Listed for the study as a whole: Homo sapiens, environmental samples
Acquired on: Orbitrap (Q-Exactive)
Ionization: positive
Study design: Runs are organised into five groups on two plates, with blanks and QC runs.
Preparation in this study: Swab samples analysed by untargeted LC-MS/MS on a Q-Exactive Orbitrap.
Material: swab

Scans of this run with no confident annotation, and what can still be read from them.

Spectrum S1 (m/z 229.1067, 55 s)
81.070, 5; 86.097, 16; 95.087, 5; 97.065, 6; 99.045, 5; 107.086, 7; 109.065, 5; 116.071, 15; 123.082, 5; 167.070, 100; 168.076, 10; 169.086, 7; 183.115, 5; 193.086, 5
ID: Low-mass fragments fit 107.086 C8H11+, 97.065 C6H9O+, 86.097 C5H12N+, 81.070 C6H9+. Possible markers: 86.097 (leucine or isoleucine immonium). No formula scored well. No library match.

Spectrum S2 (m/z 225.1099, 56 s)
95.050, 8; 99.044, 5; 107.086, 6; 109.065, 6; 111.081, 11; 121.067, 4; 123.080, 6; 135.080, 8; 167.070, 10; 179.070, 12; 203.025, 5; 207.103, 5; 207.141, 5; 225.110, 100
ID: Best ion formula, uncertain: C10H18NaO4+. A better scan would help confirm this.

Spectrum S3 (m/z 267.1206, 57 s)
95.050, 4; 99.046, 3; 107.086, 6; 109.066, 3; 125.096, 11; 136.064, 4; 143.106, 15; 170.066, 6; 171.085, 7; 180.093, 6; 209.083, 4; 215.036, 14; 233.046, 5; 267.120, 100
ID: Best ion formula, uncertain: C12H20NaO5+. A better scan would help confirm this.

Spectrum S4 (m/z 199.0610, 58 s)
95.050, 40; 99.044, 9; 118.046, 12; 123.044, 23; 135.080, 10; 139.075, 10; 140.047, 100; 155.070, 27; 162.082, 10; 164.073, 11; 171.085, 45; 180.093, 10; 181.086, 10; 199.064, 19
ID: [M+H]+ of C9H10O5; a weak lead is Syringic acid, COc1cc(C(=O)O)cc(OC)c1O or something close to it.
Fragment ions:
- 95.050 = C6H7O+
- 99.044 = C5H7O2+
- 123.044 = C7H7O2+
- 140.047 = C7H8O3+•
- 155.070 = C8H11O3+
Possible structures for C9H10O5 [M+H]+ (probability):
- Syringic acid, COc1cc(C(=O)O)cc(OC)c1O: 0.33
- 3-Hydroxy-4,5-dimethoxybenzoic acid, COc1cc(C(=O)O)cc(O)c1OC: 0.16
- something else: 0.51

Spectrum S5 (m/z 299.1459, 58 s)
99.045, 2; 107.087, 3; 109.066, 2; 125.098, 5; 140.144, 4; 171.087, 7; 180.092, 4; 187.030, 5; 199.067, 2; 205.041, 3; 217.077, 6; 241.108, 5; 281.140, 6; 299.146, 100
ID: Best ion formula, uncertain: C13H24NaO6+. A better scan would help confirm this.

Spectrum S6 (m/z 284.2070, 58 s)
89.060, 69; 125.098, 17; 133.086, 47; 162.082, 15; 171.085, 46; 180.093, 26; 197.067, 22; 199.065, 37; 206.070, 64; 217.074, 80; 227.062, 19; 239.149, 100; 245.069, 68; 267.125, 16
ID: The ion is C12H30NO6+. A better scan would help confirm this. Some main peaks are unassigned, so the spectrum may be mixed.

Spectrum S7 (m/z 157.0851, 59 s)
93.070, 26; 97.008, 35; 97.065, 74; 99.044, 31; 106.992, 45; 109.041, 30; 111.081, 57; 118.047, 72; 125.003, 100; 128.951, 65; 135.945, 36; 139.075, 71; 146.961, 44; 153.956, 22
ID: C8H13O3+; most likely C8H12O3 as [M+H]+. No structure assigned. Some main peaks are unassigned, so the spectrum may be mixed.

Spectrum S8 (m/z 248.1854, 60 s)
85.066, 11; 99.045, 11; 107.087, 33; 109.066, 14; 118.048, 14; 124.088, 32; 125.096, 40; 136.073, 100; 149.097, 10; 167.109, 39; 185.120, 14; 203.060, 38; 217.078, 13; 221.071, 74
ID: Best ion formula, uncertain: C12H26NO4+. A better scan would help confirm this.
